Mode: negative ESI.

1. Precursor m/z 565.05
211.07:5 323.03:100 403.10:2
[M-H]- of C15H24N2O17P2; probably Uridine diphosphate glucose, O=c1nc(O)ccn1C1OC(COP(=O)(O)OP(=O)(O)OC2OC(CO)C(O)C(O)C2O)C(O)C1O or a near isomer. Class: Pyrimidine nucleotides.
Possible structures for C15H24N2O17P2 [M-H]- (probability): Uridine diphosphate glucose, O=c1nc(O)ccn1C1OC(COP(=O)(O)OP(=O)(O)OC2OC(CO)C(O)C(O)C2O)C(O)C1O 78% | O=c1ccn(C2OC(COP(=O)(O)OP(=O)(O)OC3OC(C(O)CO)C(O)C3O)C(O)C2O)c(=O)[nH]1 6% | O=CC(O)C(O)C(O)C(CO)OP(=O)(OCC1OC(n2ccc(=O)[nH]c2=O)C(O)C1O)OP(=O)(O)O 4% | other 12%

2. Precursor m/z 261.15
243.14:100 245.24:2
Ion formula probably C16H21O3-.

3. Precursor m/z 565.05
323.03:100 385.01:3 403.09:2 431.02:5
[M-H]- of C15H24N2O17P2; a weak lead is Uridine diphosphate glucose, O=c1nc(O)ccn1C1OC(COP(=O)(O)OP(=O)(O)OC2OC(CO)C(O)C(O)C2O)C(O)C1O or something close to it. Class: Pyrimidine nucleotides.
Possible structures for C15H24N2O17P2 [M-H]- (probability): Uridine diphosphate glucose, O=c1nc(O)ccn1C1OC(COP(=O)(O)OP(=O)(O)OC2OC(CO)C(O)C(O)C2O)C(O)C1O 61% | O=c1ccn(C2OC(COP(=O)(O)OP(=O)(O)OC3OC(C(O)CO)C(O)C3O)C(O)C2O)c(=O)[nH]1 6% | O=c1ccn(C2OC(COP(=O)(O)OP(=O)(O)OC3C(O)C(O)C(O)C(O)C3O)C(O)C2O)c(=O)[nH]1 5% | O=c1ccn(C2OC(COP(=O)(O)OP(=O)(O)OCC3OC(O)C(O)C(O)C3O)C(O)C2O)c(=O)[nH]1 4% | O=c1ccn(C2OC(COP(=O)(O)OP(=O)(O)OCC3(O)OC(CO)C(O)C3O)C(O)C2O)c(=O)[nH]1 3% | other 21%

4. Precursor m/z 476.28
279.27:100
Probably LPE 18:2, C23H44NO7P, as [M-H]-. This scan alone may not settle the call.

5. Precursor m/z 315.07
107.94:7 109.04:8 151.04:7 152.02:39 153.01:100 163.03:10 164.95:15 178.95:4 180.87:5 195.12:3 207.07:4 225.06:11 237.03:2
Likely formula C13H16O9 ([M-H]-, ion C13H15O9-).

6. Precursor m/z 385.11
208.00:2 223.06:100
Ion formula probably C17H21O10-.
Possible structures for C17H22O10 [M-H]- (probability): Sinapic acid O-glucoside, COc1cc(C=CC(=O)O)cc(OC)c1OC1OC(CO)C(O)C(O)C1O 12% | other 88%

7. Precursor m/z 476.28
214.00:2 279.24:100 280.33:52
Ion formula C23H43NO7P-; adduct and structure open. This scan alone may not settle the call.

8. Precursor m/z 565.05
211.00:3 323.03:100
[M-H]- of C15H24N2O17P2; a weak lead is Uridine diphosphate glucose, O=c1nc(O)ccn1C1OC(COP(=O)(O)OP(=O)(O)OC2OC(CO)C(O)C(O)C2O)C(O)C1O or something close to it. Class: Pyrimidine nucleotides.
Possible structures for C15H24N2O17P2 [M-H]- (probability): Uridine diphosphate glucose, O=c1nc(O)ccn1C1OC(COP(=O)(O)OP(=O)(O)OC2OC(CO)C(O)C(O)C2O)C(O)C1O 61% | O=c1ccn(C2OC(COP(=O)(O)OP(=O)(O)OC3OC(C(O)CO)C(O)C3O)C(O)C2O)c(=O)[nH]1 9% | O=c1ccn(C2OC(COP(=O)(O)OP(=O)(O)OCC3OC(O)C(O)C(O)C3O)C(O)C2O)c(=O)[nH]1 5% | O=c1ccn(C2OC(COP(=O)(O)OP(=O)(O)OC3C(O)C(O)C(O)C(O)C3O)C(O)C2O)c(=O)[nH]1 5% | O=c1ccn(C2OC(COP(=O)(O)OP(=O)(O)OCC3(O)OC(CO)C(O)C3O)C(O)C2O)c(=O)[nH]1 3% | other 17%

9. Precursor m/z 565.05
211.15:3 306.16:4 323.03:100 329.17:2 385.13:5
[M-H]- of C15H24N2O17P2; a weak lead is Uridine diphosphate glucose, O=c1nc(O)ccn1C1OC(COP(=O)(O)OP(=O)(O)OC2OC(CO)C(O)C(O)C2O)C(O)C1O or something close to it. Class: Pyrimidine nucleotides.
Possible structures for C15H24N2O17P2 [M-H]- (probability): Uridine diphosphate glucose, O=c1nc(O)ccn1C1OC(COP(=O)(O)OP(=O)(O)OC2OC(CO)C(O)C(O)C2O)C(O)C1O 61% | O=c1ccn(C2OC(COP(=O)(O)OP(=O)(O)OC3OC(C(O)CO)C(O)C3O)C(O)C2O)c(=O)[nH]1 11% | O=c1ccn(C2OC(COP(=O)(O)OP(=O)(O)OC3C(O)C(O)C(O)C(O)C3O)C(O)C2O)c(=O)[nH]1 6% | O=c1ccn(C2OC(COP(=O)(O)OP(=O)(O)OCC3OC(O)C(O)C(O)C3O)C(O)C2O)c(=O)[nH]1 5% | O=c1ccn(C2OC(COP(=O)(O)OP(=O)(O)OCC3(O)OC(CO)C(O)C3O)C(O)C2O)c(=O)[nH]1 4% | other 13%

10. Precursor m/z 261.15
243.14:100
Likely formula C16H22O3 ([M-H]-, ion C16H21O3-).

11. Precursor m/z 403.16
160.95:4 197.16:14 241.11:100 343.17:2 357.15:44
Ion formula probably C18H27O10-.

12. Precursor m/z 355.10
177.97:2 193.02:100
Ion formula probably C16H19O9-.

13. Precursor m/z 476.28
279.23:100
Probably LPE 18:2, C23H44NO7P, as [M-H]-.

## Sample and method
Acquired on: LTQ-FT
